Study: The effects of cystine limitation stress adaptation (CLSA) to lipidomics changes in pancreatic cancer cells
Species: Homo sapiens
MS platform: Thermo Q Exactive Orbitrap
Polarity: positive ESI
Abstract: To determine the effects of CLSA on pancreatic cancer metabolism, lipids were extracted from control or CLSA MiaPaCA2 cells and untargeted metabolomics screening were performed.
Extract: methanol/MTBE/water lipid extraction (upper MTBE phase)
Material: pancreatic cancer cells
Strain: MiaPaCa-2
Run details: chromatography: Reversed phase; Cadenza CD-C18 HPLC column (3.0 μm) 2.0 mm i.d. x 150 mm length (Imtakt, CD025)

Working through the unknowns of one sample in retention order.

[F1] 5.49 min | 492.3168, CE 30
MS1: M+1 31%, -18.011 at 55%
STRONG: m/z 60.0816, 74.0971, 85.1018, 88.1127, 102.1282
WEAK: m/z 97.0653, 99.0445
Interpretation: By mass alone: 102.1282 C6H16N+, 88.1127 C5H14N+, 85.1018 C6H13+, 74.0971 C4H12N+, 60.0816 C3H10N+. Tentative formulas, best first: C24H46NO9+ (86% of fragment height).

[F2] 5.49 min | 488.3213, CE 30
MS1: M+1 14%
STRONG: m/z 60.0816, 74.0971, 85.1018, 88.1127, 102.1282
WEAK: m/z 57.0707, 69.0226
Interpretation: Tentative formulas, best first: C25H46NO8+ (78% of fragment height). Assuming C25H46NO8+: main product ions: 85.1018 C6H13+, 57.0707 C4H9+.

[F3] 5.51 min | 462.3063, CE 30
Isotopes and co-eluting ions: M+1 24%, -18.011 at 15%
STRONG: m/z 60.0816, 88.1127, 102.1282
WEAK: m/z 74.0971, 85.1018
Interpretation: By mass alone: 102.1282 C6H16N+, 88.1127 C5H14N+, 85.1018 C6H13+, 60.0816 C3H10N+. Tentative formulas, best first: C23H44NO8+ (96% of fragment height).

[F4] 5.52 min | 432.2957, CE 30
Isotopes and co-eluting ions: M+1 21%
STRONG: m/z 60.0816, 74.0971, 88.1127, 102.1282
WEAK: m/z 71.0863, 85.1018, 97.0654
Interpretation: Best ion formula, uncertain: C22H42NO7+.

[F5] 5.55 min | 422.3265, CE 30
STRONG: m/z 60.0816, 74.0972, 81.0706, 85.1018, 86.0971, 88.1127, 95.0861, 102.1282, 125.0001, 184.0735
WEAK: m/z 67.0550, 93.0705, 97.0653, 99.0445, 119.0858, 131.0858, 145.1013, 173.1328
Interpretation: Best ion formula, uncertain: C25H44NO4+. The spectrum may be mixed.

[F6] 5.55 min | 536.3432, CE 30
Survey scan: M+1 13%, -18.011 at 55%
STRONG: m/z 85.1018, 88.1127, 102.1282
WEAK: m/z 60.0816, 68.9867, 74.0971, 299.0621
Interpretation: By mass alone: 102.1282 C6H16N+, 88.1127 C5H14N+, 85.1018 C6H13+. Tentative formulas, best first: C26H50NO10+ (78% of fragment height).

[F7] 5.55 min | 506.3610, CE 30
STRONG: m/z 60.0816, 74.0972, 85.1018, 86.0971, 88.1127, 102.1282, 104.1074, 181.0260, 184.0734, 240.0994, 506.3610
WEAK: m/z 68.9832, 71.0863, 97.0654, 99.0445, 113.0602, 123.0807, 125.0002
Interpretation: Fragments: 104.1074 C5H14NO+, 102.1282 C6H16N+, 88.1127 C5H14N+. C26H53NO6P+; most likely C26H52NO6P as [M+H]+. No structure assigned. The spectrum may be mixed.

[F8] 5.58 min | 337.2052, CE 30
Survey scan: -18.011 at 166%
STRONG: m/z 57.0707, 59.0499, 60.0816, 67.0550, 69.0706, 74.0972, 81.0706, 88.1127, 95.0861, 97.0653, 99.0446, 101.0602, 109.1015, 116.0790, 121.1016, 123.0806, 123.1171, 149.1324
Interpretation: By mass alone: 123.1171 C9H15+, 109.1015 C8H13+, 101.0602 C5H9O2+, 95.0861 C7H11+, 88.1127 C5H14N+.

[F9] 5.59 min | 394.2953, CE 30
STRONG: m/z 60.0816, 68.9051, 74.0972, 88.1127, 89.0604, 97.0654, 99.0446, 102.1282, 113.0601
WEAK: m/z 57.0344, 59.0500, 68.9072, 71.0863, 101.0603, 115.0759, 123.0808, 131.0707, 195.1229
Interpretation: Best ion formula, uncertain: C23H40NO4+. The spectrum may be mixed.

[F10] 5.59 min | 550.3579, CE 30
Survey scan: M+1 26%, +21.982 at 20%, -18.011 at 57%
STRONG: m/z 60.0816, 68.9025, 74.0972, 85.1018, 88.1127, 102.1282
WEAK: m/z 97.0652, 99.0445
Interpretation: By mass alone: 102.1282 C6H16N+, 88.1127 C5H14N+, 85.1018 C6H13+, 74.0972 C4H12N+, 60.0816 C3H10N+. Tentative formulas, best first: C27H52NO10+ (83% of fragment height).

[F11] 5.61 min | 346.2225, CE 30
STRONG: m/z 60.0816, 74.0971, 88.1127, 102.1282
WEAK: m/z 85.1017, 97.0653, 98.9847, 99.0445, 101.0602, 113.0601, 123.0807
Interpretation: Assigned ions: 113.0601 C6H9O2+, 99.0445 C5H7O2+, 97.0653 C6H9O+, 85.1017 C6H13+. Best ion formula, uncertain: C17H32NO6+. The spectrum may be mixed.

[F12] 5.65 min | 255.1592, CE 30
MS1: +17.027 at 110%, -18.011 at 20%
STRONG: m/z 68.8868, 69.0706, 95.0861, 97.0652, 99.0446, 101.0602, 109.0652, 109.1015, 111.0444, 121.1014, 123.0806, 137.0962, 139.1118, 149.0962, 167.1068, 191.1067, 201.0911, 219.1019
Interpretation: Neutral losses: C6H10O4 to 109.1015. C14H23O4+; most likely C14H22O4 as [M+H]+. No structure assigned.

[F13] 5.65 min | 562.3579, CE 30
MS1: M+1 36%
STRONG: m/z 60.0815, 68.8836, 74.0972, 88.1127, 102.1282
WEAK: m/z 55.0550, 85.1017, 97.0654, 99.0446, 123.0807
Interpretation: Tentative formulas, best first: C28H52NO10+ (73% of fragment height). Assuming C28H52NO10+: fragments: 99.0446 C5H7O2+, 85.1017 C6H13+.

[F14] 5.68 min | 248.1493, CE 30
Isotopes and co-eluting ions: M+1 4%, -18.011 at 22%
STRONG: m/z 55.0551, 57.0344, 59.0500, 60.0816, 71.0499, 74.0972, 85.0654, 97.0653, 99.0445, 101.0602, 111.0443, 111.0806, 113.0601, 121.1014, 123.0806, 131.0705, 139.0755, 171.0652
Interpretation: Fragments: 101.0602 C5H9O2+, 99.0445 C5H7O2+, 97.0653 C6H9O+, 59.0500 C3H7O+. Best ion formula, uncertain: C11H22NO5+.

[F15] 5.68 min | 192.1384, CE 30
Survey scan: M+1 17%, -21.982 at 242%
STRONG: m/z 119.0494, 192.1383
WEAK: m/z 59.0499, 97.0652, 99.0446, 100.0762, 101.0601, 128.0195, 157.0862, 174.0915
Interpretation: [M+H]+ of C12H17NO, probably DEET, CCN(CC)C(=O)c1cccc(C)c1. Likely class: Benzene and substituted derivatives.
Structure candidates for C12H17NO [M+H]+, most likely first: DEET, CCN(CC)C(=O)c1cccc(C)c1: 0.76; N,N-diethyl-4-methylbenzamide, CCN(CC)C(=O)c1ccc(C)cc1: 0.04; something else: 0.20

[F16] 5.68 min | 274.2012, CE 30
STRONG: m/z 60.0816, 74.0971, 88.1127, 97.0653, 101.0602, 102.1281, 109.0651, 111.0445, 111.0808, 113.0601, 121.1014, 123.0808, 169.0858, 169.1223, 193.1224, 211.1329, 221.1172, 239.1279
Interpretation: Best ion formula, uncertain: C14H28NO4+. The spectrum may be mixed.

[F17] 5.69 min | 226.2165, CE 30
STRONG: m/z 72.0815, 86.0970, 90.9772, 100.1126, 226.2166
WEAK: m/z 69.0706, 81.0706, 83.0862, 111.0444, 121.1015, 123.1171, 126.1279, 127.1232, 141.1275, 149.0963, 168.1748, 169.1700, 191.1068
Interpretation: Fragment formulas: 100.1126 C6H14N+, 86.0970 C5H12N+, 72.0815 C4H10N+. C14H28NO+; most likely C14H27NO as [M+H]+. No structure assigned.

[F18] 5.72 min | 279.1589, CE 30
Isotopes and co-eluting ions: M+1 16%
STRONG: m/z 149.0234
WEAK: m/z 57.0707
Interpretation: C16H23O4+; most likely C16H22O4 as [M+H]+. No structure assigned.
Structure candidates for C16H22O4 [M+H]+, most likely first: Dibutyl phthalate, CCCCOC(=O)c1ccccc1C(=O)OCCCC: 0.30; Octyl hydrogen phthalate, CCCCCCCCOC(=O)c1ccccc1C(=O)O: 0.07; Diisobutyl phthalate, CC(C)COC(=O)c1ccccc1C(=O)OCC(C)C: 0.07; something else: 0.56

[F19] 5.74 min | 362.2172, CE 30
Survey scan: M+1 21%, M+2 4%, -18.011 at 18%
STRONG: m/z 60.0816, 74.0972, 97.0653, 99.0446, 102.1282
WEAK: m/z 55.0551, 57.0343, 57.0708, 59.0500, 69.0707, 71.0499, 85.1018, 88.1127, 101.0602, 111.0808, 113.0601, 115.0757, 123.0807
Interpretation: Fragment formulas: 99.0446 C5H7O2+, 97.0653 C6H9O+. Best ion formula, uncertain: C17H32NO7+.

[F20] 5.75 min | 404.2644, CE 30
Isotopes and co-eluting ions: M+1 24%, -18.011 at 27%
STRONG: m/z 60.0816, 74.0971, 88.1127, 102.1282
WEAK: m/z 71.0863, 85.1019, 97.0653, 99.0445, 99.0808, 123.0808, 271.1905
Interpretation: By mass alone: 102.1282 C6H16N+, 88.1127 C5H14N+, 85.1019 C6H13+, 74.0971 C4H12N+, 71.0863 C5H11+.

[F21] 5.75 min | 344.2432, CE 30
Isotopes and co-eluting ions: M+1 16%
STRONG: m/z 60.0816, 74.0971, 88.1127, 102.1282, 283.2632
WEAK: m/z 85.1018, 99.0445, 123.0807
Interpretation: Assigned ions: 102.1282 C6H16N+, 88.1127 C5H14N+, 74.0971 C4H12N+. Best ion formula, uncertain: C18H34NO5+.

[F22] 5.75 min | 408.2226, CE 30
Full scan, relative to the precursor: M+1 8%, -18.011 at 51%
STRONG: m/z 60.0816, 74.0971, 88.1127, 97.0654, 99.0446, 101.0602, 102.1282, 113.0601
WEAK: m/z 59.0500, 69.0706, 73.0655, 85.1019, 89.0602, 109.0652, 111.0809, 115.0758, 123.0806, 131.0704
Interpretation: Best ion formula, uncertain: C18H34NO9+.

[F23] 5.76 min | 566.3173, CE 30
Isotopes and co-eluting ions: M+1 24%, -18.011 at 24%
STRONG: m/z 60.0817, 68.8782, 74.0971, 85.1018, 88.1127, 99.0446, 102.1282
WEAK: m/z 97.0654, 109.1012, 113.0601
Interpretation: By mass alone: 102.1282 C6H16N+, 99.0446 C5H7O2+, 88.1127 C5H14N+, 85.1018 C6H13+, 74.0971 C4H12N+. Tentative formulas, best first: C26H48NO12+ (69% of fragment height).

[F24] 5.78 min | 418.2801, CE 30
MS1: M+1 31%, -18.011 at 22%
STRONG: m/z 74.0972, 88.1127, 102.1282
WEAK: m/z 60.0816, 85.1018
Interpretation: Best ion formula, uncertain: C21H40NO7+. This spectrum alone may not be enough to confirm it.

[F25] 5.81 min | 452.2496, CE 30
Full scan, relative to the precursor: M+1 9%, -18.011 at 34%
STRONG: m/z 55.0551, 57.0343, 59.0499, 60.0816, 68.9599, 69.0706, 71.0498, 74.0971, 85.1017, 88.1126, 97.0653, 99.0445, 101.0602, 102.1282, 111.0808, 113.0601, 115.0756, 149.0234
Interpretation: By mass alone: 102.1282 C6H16N+, 99.0445 C5H7O2+, 97.0653 C6H9O+, 74.0971 C4H12N+, 60.0816 C3H10N+. Tentative formulas, best first: C20H38NO10+ (95% of fragment height).
